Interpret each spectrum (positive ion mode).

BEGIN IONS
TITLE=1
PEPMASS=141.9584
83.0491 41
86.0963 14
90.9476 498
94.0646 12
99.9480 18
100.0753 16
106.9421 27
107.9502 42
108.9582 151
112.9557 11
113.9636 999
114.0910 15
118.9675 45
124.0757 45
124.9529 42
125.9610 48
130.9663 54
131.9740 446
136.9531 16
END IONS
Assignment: Reads as iron adduct ion (FeC3H4NO2+). It comes off at 3.7 min.

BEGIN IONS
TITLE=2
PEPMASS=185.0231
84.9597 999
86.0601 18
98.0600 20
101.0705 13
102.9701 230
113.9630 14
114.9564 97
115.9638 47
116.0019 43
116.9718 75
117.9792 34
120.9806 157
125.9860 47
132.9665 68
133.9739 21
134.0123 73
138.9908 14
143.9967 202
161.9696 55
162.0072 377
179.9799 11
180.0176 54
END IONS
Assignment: Reads as calcium adduct ion (CaC5H9N2O3+). It comes off at 3.7 min.

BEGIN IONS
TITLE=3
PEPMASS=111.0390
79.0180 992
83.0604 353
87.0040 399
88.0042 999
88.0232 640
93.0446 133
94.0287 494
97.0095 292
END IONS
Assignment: No confident formula. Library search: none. It comes off at 3.7 min.

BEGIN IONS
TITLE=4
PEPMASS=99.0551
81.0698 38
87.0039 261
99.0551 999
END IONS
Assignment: Best ion formula, uncertain: C4H7N2O+. This scan alone may not settle the call. It comes off at 3.7 min.

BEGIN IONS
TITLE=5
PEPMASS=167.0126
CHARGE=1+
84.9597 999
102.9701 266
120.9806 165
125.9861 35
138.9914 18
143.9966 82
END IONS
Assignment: Reads as inorganic or metal-containing ion. It comes off at 3.7 min.

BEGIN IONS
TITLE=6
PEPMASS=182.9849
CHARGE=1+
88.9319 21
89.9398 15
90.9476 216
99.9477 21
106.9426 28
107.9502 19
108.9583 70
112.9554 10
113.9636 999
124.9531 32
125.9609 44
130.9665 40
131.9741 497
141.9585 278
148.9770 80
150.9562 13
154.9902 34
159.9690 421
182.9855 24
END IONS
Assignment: Reads as inorganic or metal-containing ion. It comes off at 3.7 min.

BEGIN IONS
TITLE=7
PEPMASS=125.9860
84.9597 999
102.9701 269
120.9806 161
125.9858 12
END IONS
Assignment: Reads as calcium adduct ion (CaC3H4NO2+). It comes off at 3.7 min.

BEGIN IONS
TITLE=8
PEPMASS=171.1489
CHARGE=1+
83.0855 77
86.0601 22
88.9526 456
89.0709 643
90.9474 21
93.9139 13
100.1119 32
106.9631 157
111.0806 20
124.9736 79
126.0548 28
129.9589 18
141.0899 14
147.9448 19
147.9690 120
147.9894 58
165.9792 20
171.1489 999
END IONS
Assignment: C9H19N2O+; most likely C9H18N2O as [M+H]+. No structure assigned. It comes off at 3.7 min.

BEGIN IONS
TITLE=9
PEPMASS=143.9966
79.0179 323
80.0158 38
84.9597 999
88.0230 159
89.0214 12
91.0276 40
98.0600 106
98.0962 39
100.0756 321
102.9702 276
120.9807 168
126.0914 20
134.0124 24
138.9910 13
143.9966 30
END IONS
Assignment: Reads as calcium adduct ion (CaC3H6NO3+). It comes off at 3.7 min.

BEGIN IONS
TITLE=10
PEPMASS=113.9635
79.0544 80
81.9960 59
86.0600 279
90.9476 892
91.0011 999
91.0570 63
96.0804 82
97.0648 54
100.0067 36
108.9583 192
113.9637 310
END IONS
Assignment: No confident formula. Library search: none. It comes off at 3.7 min.

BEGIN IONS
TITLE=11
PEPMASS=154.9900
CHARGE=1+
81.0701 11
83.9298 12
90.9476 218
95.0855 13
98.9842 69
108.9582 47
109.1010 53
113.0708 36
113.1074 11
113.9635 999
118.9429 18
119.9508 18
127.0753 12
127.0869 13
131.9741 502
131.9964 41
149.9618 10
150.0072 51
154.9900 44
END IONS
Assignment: Reads as inorganic or metal-containing ion. It comes off at 3.8 min.

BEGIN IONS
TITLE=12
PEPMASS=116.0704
83.9938 12
86.0601 10
88.0756 999 C4H10NO+ (loss of CO)
92.9989 63
98.0597 12
98.0961 33
116.0704 415 C5H10NO2+ precursor
END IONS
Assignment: C5H10NO2+; most likely C5H9NO2 as [M+H]+. No structure assigned. It comes off at 3.8 min.

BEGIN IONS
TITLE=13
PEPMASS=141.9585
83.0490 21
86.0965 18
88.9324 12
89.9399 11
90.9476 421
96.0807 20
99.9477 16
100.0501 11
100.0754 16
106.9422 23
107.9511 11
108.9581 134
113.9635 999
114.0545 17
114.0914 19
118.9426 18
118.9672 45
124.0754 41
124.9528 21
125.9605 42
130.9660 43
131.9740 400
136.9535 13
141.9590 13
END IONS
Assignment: Reads as iron adduct ion (FeC3H4NO2+). It comes off at 3.8 min.

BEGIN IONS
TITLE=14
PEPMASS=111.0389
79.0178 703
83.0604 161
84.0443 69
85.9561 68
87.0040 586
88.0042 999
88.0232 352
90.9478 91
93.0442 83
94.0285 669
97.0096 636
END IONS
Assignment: No confident formula. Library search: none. It comes off at 3.8 min.

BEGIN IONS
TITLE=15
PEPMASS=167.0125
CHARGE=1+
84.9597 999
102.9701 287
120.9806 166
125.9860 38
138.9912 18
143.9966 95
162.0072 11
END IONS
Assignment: Reads as inorganic or metal-containing ion. It comes off at 3.8 min.

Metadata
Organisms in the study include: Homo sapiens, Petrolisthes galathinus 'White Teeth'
Instrument: Q Exactive
Preparation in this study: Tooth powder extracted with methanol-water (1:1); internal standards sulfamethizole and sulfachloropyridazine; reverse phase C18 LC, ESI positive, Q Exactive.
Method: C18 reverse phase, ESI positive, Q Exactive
Extract: methanol-water (1:1)
Title: phase2 1000 teeth
Keywords: Teeth, Stains
Accession: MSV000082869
